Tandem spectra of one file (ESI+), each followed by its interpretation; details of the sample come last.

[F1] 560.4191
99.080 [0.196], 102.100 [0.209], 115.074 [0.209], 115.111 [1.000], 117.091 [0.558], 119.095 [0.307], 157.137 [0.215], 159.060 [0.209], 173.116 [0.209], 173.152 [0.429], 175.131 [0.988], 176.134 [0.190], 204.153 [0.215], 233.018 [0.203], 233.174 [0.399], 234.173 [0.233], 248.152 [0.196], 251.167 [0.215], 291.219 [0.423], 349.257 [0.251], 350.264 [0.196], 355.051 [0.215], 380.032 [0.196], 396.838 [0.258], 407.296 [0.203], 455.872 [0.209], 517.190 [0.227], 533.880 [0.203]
Not annotated. Elutes at 47 s.

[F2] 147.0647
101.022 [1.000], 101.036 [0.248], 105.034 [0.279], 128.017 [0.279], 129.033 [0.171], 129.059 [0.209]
[M+H]+ of C6H10O4; best candidate, uncertain: 4-Ethoxy-4-oxobutanoic acid, CCOC(=O)CCC(=O)O. Elutes at 116 s.

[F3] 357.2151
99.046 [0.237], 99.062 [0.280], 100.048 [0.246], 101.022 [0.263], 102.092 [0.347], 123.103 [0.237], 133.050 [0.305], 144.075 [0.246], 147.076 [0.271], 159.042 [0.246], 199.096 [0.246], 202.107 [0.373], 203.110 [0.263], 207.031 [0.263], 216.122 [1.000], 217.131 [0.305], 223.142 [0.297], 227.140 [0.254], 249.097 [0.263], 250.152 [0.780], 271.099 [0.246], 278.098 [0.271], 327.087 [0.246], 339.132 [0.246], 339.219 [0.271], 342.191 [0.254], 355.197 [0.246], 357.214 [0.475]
No confident match or formula. Elutes at 181 s.

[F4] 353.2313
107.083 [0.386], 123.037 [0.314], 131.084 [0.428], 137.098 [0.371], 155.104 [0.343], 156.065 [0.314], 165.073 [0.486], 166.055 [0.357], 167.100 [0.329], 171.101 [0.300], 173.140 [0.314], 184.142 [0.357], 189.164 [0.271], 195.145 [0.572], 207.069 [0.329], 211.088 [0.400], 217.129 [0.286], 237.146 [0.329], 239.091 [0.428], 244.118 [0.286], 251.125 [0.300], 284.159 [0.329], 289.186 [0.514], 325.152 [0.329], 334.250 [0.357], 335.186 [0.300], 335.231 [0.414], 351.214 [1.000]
Ion formula probably C20H33O5+. Elutes at 284 s.

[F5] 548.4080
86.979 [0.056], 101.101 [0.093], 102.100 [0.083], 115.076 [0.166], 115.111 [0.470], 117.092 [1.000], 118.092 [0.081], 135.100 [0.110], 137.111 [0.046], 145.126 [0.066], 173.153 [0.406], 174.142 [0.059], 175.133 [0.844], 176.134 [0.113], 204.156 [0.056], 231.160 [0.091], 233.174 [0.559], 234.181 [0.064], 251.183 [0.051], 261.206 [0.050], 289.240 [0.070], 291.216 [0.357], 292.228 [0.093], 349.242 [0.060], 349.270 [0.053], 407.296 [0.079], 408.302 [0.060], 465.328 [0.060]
Tentative formulas, best first: C29H59NO6P+ (90% of fragment height). Low-mass fragments fit 135.100 C6H15O3+. Elutes at 505 s.

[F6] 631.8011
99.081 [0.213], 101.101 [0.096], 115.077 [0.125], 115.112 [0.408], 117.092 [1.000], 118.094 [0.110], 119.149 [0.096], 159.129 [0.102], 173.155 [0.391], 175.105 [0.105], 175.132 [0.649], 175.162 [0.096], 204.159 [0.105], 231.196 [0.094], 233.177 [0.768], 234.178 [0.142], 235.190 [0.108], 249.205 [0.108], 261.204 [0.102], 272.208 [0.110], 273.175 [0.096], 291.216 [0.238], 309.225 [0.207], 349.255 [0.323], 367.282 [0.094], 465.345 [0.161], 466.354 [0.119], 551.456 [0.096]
No annotation. Elutes at 516 s.

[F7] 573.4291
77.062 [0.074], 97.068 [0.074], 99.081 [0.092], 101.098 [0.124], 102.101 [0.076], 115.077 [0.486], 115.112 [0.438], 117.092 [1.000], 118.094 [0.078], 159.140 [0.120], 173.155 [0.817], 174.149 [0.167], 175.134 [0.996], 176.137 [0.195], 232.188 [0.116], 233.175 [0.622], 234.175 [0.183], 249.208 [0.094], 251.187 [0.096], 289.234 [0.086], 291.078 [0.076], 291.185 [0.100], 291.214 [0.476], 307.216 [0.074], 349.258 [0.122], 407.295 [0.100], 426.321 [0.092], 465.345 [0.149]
Low-mass fragments fit 102.101 C4H12N3+. Elutes at 539 s.

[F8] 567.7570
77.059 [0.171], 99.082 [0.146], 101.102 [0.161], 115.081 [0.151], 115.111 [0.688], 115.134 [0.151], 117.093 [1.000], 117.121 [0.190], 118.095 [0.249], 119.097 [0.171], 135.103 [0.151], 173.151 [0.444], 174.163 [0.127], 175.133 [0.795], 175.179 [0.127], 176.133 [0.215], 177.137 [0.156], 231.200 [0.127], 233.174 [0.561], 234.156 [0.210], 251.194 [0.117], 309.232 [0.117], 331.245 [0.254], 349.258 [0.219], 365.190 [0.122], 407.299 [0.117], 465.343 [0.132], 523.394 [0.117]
Low-mass fragments fit 117.093 C6H13O2+, 77.059 C3H9O2+. Elutes at 542 s.

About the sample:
Organism or sample type: Homo sapiens
Mass spectrometer: maXis
Run details: method: reverse phase C18, positive ESI, Maxis Impact II; material: skin swab, chest; time: Week 10; clinical group: healthy
Dataset: Lululemon clothes study
MassIVE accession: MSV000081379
